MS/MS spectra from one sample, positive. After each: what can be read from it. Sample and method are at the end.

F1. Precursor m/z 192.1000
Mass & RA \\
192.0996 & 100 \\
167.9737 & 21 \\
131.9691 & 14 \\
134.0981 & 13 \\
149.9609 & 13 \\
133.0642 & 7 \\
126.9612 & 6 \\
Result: Ion formula probably C9H15NNaO2+. Another ion of the same compound would help confirm this. RT = 2.4 min

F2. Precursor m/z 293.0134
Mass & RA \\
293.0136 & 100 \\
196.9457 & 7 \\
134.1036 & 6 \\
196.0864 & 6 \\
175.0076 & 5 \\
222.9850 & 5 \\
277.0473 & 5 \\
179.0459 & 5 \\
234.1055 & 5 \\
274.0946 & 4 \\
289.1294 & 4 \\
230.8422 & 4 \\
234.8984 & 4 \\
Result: Composition C9H10N4NaO2S2+; not identified further. Another ion of the same compound would help confirm this. RT = 2.5 min

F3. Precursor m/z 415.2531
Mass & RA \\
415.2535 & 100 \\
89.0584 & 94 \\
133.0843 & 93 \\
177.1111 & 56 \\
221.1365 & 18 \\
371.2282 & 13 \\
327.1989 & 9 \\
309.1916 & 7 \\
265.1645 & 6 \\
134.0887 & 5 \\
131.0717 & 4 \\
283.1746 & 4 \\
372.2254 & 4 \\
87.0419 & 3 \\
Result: Composition C18H39O10+; not identified further. This scan alone may not settle the call. RT = 2.6 min

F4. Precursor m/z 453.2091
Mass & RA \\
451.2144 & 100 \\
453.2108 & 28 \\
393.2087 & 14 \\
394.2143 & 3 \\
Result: Composition C18H38KO10+; not identified further. Another ion of the same compound would help confirm this. Much of the strong signal is not assigned to this ion. RT = 2.6 min

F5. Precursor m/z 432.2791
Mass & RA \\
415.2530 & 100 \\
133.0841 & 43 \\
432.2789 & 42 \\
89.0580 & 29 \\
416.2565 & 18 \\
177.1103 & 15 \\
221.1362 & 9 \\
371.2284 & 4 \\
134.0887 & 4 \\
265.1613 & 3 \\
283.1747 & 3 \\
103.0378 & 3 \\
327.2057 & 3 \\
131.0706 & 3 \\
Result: Ion formula probably C18H42NO10+. Another ion of the same compound would help confirm this. RT = 2.6 min

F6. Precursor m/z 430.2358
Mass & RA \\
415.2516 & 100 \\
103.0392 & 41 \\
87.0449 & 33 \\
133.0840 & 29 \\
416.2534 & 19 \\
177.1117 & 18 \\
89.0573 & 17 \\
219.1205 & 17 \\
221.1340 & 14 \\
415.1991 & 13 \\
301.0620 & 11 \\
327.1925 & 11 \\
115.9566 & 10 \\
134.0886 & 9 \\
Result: By mass alone: 103.0392 C4H7O3+, 87.0449 C4H7O2+. No confident formula. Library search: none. RT = 2.7 min

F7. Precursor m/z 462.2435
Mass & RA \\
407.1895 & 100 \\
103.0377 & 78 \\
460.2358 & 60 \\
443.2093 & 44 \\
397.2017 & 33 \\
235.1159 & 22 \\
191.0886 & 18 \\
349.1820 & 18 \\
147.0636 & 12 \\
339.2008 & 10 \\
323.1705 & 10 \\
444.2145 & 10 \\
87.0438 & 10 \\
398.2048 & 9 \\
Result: By mass alone: 103.0377 C4H7O3+, 87.0438 C4H7O2+. No confident formula. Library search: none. RT = 2.7 min

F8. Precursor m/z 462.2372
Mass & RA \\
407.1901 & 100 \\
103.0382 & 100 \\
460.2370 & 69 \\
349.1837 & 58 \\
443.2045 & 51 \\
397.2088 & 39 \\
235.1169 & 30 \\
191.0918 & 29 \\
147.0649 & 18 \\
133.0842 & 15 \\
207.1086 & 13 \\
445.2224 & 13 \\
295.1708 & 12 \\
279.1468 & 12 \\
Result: By mass alone: 103.0382 C4H7O3+. No confident formula. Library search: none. RT = 2.7 min

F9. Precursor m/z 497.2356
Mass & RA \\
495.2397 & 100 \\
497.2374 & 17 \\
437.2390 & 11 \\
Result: Ion formula probably C20H42KO11+. Another ion of the same compound would help confirm this. Much of the strong signal is not assigned to this ion. RT = 2.7 min

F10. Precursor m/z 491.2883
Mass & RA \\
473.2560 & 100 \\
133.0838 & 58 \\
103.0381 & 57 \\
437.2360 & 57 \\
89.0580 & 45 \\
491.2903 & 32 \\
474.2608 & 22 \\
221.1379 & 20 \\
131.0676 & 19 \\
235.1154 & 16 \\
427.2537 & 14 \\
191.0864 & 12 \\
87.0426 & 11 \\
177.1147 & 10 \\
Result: Ion formula probably C28H44O5P+. This spectrum alone may not be enough to confirm it. Much of the strong signal is not assigned to this ion. RT = 2.8 min

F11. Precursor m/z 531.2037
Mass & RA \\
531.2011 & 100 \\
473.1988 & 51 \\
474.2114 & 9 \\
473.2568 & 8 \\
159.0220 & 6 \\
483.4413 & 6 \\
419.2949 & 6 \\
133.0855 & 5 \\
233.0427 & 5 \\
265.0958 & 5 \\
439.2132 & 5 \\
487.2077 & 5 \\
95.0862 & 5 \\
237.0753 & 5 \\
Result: By mass alone: 95.0862 C7H11+. No confident formula. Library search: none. RT = 2.8 min

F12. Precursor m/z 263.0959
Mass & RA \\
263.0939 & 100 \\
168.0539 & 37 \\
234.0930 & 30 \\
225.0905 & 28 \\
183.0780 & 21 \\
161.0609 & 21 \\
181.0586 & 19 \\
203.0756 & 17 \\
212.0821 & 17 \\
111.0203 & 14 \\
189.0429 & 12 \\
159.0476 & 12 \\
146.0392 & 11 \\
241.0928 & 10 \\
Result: Losses from the precursor: C2H4O2 to 203.0756. No confident formula. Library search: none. RT = 2.8 min

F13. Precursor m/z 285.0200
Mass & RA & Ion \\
156.0095 & 100 & C4H4N4OS+• \\
285.0185 & 55 & C10H10ClN4O2S+ precursor \\
108.0429 & 28 & C4H4N4+• \\
157.0118 & 13 &  \\
130.0181 & 6 &  \\
84.0421 & 5 &  \\
92.0473 & 5 &  \\
204.9828 & 5 & C6H6ClN2O2S+ \\
258.2831 & 5 &  \\
79.0155 & 5 &  \\
243.0928 & 5 &  \\
251.1208 & 4 &  \\
198.8705 & 4 &  \\
119.0035 & 4 &  \\
Result: [M+H]+ of C10H9ClN4O2S, probably Sulfachloropyridazine, Nc1ccc(S(=O)(=O)Nc2ccc(Cl)nn2)cc1. RT = 2.8 min.
Structure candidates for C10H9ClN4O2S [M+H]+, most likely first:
  Sulfachloropyridazine, Nc1ccc(S(=O)(=O)Nc2ccc(Cl)nn2)cc1 (0.87)
  Sulfaclozine, Nc1ccc(S(=O)(=O)Nc2cncc(Cl)n2)cc1 (0.04)
  not listed (0.09)

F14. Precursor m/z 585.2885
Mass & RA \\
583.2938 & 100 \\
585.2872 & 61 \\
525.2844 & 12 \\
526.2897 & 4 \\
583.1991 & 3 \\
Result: Ion formula probably C24H50KO13+. This scan alone may not settle the call. RT = 2.9 min

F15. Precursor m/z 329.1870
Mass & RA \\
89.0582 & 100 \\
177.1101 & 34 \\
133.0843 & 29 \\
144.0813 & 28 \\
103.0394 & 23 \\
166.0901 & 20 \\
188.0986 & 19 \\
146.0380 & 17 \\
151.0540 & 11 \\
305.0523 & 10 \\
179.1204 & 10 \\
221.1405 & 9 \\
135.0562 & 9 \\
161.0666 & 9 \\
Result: Ion formula probably C19H25N2O3+. This scan alone may not settle the call. Much of the strong signal is not assigned to this ion. RT = 3.1 min

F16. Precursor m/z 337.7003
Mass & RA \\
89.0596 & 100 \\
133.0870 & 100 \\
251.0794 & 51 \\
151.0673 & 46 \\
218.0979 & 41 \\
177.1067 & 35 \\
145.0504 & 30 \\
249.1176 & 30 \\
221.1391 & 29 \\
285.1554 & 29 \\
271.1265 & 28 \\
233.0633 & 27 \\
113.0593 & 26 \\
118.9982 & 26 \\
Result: By mass alone: 89.0596 C4H9O2+. No confident formula. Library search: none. RT = 3.1 min

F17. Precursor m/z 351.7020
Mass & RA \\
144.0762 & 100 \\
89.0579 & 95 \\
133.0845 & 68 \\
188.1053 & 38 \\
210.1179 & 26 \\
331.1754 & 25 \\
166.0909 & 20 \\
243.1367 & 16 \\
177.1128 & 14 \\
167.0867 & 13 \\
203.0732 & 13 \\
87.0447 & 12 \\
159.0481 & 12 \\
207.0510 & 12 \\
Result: By mass alone: 144.0762 C5H10N3O2+, 87.0447 C4H7O2+. No confident formula. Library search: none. RT = 3.1 min

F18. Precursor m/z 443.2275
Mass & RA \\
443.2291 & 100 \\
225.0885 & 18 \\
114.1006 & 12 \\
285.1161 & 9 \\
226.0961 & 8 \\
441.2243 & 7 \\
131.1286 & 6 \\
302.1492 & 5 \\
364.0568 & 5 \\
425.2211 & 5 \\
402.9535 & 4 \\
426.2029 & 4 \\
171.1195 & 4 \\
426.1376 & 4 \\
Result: Ion formula probably C23H31N4O5+. This scan alone may not settle the call. RT = 3.1 min

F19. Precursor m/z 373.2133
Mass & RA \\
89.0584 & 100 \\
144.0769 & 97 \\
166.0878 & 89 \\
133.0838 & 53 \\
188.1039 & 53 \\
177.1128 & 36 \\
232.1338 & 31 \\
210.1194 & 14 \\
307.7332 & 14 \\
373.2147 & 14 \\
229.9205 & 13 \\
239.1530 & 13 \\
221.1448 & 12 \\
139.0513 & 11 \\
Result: Likely magnesium adduct ion: MgC11H33N4O8+. RT = 3.2 min

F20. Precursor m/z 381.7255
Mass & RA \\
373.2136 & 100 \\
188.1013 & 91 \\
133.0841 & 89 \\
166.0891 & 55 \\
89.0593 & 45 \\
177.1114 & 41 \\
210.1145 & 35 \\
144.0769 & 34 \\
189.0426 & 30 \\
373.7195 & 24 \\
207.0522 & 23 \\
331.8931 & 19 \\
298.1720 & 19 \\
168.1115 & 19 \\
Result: By mass alone: 89.0593 C4H9O2+. No confident formula. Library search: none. RT = 3.2 min

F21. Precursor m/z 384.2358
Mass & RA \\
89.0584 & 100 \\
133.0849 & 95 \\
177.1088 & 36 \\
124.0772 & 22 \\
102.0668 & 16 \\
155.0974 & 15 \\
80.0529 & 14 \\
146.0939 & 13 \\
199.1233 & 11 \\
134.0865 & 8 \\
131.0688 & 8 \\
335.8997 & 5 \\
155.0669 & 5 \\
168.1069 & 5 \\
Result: Ion formula probably C20H34NO6+. This scan alone may not settle the call. RT = 3.2 min

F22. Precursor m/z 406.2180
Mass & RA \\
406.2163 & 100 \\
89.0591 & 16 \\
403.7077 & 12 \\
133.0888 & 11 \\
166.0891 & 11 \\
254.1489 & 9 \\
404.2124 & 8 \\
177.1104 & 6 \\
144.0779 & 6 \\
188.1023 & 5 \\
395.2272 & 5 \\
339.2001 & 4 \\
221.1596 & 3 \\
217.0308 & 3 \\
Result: Ion formula probably C20H33NNaO6+. Another ion of the same compound would help confirm this. RT = 3.2 min

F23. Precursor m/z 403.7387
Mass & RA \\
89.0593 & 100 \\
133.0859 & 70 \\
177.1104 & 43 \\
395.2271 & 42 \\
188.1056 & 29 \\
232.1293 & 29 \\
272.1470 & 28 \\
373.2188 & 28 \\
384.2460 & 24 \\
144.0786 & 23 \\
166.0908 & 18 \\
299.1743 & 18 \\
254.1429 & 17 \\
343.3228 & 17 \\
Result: By mass alone: 133.0859 C6H13O3+, 89.0593 C4H9O2+. No confident formula. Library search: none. RT = 3.2 min

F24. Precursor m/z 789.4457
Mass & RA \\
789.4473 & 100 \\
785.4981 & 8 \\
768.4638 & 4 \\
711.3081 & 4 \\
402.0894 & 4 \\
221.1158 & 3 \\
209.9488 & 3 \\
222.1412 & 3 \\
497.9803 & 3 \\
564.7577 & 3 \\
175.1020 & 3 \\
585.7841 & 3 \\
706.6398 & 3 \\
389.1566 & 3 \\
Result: Ion formula probably C34H70NaO18+. Another ion of the same compound would help confirm this. RT = 3.2 min

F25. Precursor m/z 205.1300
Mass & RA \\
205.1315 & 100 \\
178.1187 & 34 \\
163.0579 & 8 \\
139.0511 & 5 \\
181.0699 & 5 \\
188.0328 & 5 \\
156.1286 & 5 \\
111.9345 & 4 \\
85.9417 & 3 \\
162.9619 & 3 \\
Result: Composition C10H18N2NaO+; not identified further. This scan alone may not settle the call. RT = 3.2 min

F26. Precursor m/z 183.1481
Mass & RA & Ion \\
156.1375 & 100 & C9H18NO+ \\
183.1474 & 66 & C10H19N2O+ precursor \\
141.9575 & 16 &  \\
159.9688 & 9 &  \\
97.9694 & 8 &  \\
177.9775 & 8 &  \\
157.1356 & 7 &  \\
140.9581 & 7 &  \\
149.9872 & 5 &  \\
160.9748 & 5 &  \\
163.9620 & 5 &  \\
165.0060 & 5 &  \\
90.9495 & 4 &  \\
113.9578 & 4 &  \\
Result: C10H19N2O+; most likely C10H18N2O as [M+H]+. No structure assigned. This scan alone may not settle the call. RT = 3.3 min

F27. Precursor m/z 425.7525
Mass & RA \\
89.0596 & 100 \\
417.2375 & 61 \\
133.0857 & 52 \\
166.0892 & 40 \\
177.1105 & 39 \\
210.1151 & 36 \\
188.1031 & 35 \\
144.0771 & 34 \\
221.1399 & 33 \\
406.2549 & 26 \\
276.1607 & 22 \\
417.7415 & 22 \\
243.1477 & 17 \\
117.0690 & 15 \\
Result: By mass alone: 117.0690 C9H9+, 89.0596 C4H9O2+. No confident formula. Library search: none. RT = 3.3 min

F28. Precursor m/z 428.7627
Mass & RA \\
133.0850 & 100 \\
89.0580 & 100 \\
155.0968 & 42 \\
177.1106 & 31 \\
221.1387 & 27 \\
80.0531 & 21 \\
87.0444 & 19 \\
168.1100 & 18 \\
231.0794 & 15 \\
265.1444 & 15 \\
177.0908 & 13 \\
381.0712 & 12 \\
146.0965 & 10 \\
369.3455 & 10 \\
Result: By mass alone: 146.0965 C10H12N+, 87.0444 C4H7O2+. No confident formula. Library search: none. RT = 3.3 min

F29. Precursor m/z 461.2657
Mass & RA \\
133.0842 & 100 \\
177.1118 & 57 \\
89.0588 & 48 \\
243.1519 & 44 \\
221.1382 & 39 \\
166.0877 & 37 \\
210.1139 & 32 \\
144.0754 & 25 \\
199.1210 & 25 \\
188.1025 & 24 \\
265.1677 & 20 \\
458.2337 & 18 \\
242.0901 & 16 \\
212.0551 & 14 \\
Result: By mass alone: 89.0588 C4H9O2+. No confident formula. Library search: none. RT = 3.4 min

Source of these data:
Species: Homo sapiens
MS platform: maXis
Study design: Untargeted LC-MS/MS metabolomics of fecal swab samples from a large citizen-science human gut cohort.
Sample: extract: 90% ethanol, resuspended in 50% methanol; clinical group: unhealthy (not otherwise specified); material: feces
Project: AmericanGut3K dataset
